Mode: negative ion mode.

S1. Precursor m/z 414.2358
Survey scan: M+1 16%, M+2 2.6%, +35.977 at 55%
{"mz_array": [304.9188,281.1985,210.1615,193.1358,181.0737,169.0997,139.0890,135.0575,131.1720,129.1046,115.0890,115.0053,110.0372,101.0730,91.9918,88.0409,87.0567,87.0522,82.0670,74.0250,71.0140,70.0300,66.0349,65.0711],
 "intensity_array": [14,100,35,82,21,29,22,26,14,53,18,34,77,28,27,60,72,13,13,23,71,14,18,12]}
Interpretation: C18H32N5O6-; most likely C18H33N5O6 as [M-H]-. No structure assigned. Likely class: Polypeptides. A better scan would help confirm this. Estimated probability 0.89. Observed at 8.9 min. Collision energy 53.
Chance of each structure for C18H33N5O6 [M-H]-: CCC(C)C(N)C(=O)NCC(=O)NC(C(=O)NC(C)C(=O)NCC(=O)O)C(C)C (12%); CC(NC(=O)C(N)C(C)C)C(=O)NC(C(=O)NC(C)C(=O)NCC(=O)O)C(C)C (6%); CC(C)CC(N)C(=O)NCC(=O)NC(C(=O)NC(C)C(=O)NCC(=O)O)C(C)C (in silico) (3%); none of these (79%)
Peak assignments: 66.0349 = C4H4N-; 70.0300 = C3H4NO-; 71.0140 = C3H3O2-; 74.0250 = C2H4NO2-; 82.0670 = C5H8N-; 87.0567 = C3H7N2O-; 88.0409 = C3H6NO2-; 101.0730 = C4H9N2O-; 110.0372 = C6H6O2-•; 135.0575 = C7H7N2O-; 181.0737 = C7H9N4O2-; 193.1358 = C11H17N2O-; 210.1615 = C11H20N3O-; 281.1985 = C14H25N4O2-

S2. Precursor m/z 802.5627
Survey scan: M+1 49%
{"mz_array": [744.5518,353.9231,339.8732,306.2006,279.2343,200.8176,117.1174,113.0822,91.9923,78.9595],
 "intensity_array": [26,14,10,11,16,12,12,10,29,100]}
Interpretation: Ion formula C43H81NO10P-; adduct and structure open. A better scan would help confirm this. Observed at 8.3 min. Collision energy 53.

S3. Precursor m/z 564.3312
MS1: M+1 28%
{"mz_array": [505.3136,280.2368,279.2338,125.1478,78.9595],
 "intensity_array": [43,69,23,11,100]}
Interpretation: A weak lead: LPC 18:2, C26H50NO7P, [M+HCOO]-. Observed at 9.0 min. Collision energy 53.

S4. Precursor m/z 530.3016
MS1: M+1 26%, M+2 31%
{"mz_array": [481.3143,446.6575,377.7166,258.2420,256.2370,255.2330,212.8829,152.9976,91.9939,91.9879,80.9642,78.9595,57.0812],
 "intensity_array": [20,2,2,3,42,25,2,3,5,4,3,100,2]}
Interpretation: A weak lead: LPC 16:0, C24H50NO7P, [M+Cl]-. Estimated probability 0.67. Observed at 9.1 min. Collision energy 53.
Peak assignments: 255.2330 = C16H31O2-

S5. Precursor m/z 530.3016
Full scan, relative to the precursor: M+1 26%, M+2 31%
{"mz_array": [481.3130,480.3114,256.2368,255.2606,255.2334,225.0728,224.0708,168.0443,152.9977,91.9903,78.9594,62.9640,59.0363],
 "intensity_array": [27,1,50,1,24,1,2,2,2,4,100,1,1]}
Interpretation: A weak lead: LPC 16:0, C24H50NO7P, [M+Cl]-. Estimated probability 0.68. Observed at 9.1 min. Collision energy 53.
Peak assignments: 255.2334 = C16H31O2-

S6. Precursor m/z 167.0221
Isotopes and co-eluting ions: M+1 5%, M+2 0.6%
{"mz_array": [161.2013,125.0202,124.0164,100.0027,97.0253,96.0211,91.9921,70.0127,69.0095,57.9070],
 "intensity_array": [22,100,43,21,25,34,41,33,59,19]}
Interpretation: Best ion formula, uncertain: C5H3N4O3-. Some main peaks are unassigned, so the spectrum may be mixed. Observed at 8.8 min. Collision energy 53.

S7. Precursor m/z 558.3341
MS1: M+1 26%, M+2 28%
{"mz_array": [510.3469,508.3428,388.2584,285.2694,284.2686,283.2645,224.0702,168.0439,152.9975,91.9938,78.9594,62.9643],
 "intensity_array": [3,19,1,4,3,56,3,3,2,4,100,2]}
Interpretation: A weak lead: LPC 18:0, C26H54NO7P, [M+Cl]-. Estimated probability 0.60. Observed at 9.0 min. Collision energy 53.
Peak assignments: 283.2645 = C18H35O2-

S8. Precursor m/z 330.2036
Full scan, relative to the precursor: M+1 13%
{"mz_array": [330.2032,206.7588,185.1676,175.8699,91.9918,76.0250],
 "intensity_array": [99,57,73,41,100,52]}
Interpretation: Ion formula C15H28N3O5-; adduct and structure open. A better scan would help confirm this. Observed at 8.4 min. Collision energy 53.

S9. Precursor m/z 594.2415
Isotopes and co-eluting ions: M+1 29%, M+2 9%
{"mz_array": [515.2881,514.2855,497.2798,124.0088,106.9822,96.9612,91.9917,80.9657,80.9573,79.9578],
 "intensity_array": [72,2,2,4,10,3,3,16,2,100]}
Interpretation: C26H44NO10S2-; most likely C26H45NO10S2 as [M-H]-. No structure assigned. Likely class: Steroids and steroid derivatives. Estimated probability 0.79. Observed at 9.1 min. Collision energy 53.
Chance of each structure for C26H45NO10S2 [M-H]-: 3-Sulfocholyltaurine, CC(CCC(=O)NCCS(=O)(=O)O)C1CCC2C3C(O)CC4CC(OS(=O)(=O)O)CCC4(C)C3CC(O)C12C (8%); CC(CCC(=O)NCCS(=O)(=O)O)C1CCC2C3C(OS(=O)(=O)O)C(O)C4CC(O)CCC4(C)C3CCC12C (6%); none of these (86%)
Peak assignments: 80.9657 = HO3S-; 515.2881 = C26H43O10-

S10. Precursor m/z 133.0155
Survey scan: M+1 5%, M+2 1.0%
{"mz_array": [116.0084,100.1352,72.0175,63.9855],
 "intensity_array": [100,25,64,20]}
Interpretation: Best ion formula, uncertain: C5HN4O-. A better scan would help confirm this. Some main peaks are unassigned, so the spectrum may be mixed. Observed at 9.6 min. Collision energy 53.

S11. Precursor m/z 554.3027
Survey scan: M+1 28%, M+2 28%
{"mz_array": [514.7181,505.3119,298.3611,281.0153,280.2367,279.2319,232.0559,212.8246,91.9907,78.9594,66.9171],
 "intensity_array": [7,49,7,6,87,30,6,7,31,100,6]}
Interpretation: Best ion formula, uncertain: C26H50ClNO7P-. A better scan would help confirm this. Observed at 9.0 min. Collision energy 53.

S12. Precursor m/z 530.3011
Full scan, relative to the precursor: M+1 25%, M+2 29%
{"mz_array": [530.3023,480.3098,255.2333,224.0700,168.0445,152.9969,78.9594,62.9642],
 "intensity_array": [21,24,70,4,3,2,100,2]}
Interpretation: Probably LPC 16:0, C24H50NO7P, as [M+Cl]-. Estimated probability 0.81. Observed at 9.0 min. Collision energy 53.
Peak assignments: 255.2333 = C16H31O2-; 530.3023 = precursor

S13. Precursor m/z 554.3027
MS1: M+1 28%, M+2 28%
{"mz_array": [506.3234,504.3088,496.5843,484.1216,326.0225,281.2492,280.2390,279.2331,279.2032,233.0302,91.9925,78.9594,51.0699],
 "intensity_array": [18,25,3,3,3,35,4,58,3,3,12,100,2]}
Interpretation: A weak lead: LPC 18:2, C26H50NO7P, [M+Cl]-. A better scan would help confirm this. Estimated probability 0.66. Observed at 9.0 min. Collision energy 53.
Peak assignments: 279.2331 = C18H31O2-; 281.2492 = C18H33O2-; 504.3088 = C25H47NO7P-

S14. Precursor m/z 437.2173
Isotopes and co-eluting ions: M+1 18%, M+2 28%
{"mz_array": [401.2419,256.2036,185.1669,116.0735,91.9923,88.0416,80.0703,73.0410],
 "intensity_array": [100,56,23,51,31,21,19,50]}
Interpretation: C18H34ClN4O6-; most likely C18H34N4O6 as [M+Cl]-. No structure assigned. Estimated probability 0.74. Observed at 8.8 min. Collision energy 53.
Chance of each structure for C18H34N4O6 [M+Cl]-: CCC(C)C(NC(=O)C(C)NC(=O)C(N)C(C)O)C(=O)NC(C(=O)O)C(C)C (in silico) (7%); CC(C)CC(NC(=O)C(C)NC(=O)C(N)C(C)O)C(=O)NC(C(=O)O)C(C)C (in silico) (6%); none of these (87%)
Peak assignments: 73.0410 = C2H5N2O-; 185.1669 = C10H21N2O-; 256.2036 = C13H26N3O2-; 401.2419 = C18H33N4O6-

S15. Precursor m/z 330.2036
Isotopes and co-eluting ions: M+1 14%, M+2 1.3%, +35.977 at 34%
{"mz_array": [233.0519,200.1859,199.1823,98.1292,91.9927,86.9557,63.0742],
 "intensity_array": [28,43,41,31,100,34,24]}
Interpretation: Ion formula C15H28N3O5-; adduct and structure open. A better scan would help confirm this. Some main peaks are unassigned, so the spectrum may be mixed. Observed at 8.5 min. Collision energy 53.

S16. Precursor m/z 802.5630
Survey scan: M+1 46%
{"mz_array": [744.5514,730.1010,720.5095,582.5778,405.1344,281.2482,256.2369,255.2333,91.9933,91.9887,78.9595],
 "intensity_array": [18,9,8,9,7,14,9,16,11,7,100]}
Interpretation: C43H81NO10P-; most likely C42H80NO8P as [M+HCOO]-. No structure assigned. Likely class: Glycerophospholipids. A better scan would help confirm this. Estimated probability 0.80. Observed at 8.4 min. Collision energy 53.
Peak assignments: 78.9595 = O3P-; 255.2333 = C16H31O2-; 281.2482 = C18H33O2-

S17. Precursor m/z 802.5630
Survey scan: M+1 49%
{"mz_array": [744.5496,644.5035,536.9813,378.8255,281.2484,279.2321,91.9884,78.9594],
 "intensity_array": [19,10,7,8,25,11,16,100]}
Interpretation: C43H81NO10P-; most likely C42H80NO8P as [M+HCOO]-. No structure assigned. Likely class: Glycerophospholipids. A better scan would help confirm this. Estimated probability 0.81. Observed at 8.3 min. Collision energy 53.
Peak assignments: 78.9594 = O3P-; 281.2484 = C18H33O2-; 644.5035 = C36H71NO6P-

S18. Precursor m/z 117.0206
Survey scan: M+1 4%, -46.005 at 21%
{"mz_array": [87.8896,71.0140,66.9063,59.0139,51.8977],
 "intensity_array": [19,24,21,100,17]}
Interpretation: Best ion formula, uncertain: C5HN4-. Another ion of the same compound would help confirm this. Some main peaks are unassigned, so the spectrum may be mixed. Observed at 9.4 min. Collision energy 53.

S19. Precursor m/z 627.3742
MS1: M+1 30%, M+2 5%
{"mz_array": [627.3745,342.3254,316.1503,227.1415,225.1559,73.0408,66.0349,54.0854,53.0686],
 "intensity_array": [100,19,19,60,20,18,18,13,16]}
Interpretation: By mass alone: 73.0408 C2H5N2O-, 66.0349 C4H4N-. No confident formula. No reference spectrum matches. Observed at 8.3 min. Collision energy 53.

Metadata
Organism: Mus musculus
Acquired on: Thermo Q Exactive Orbitrap
Run details: material: duodenum intestinal content; chromatography: HILIC; Merck SeQuant ZIC-HILIC (150 x 2.1 mm, 5 µm)
Project: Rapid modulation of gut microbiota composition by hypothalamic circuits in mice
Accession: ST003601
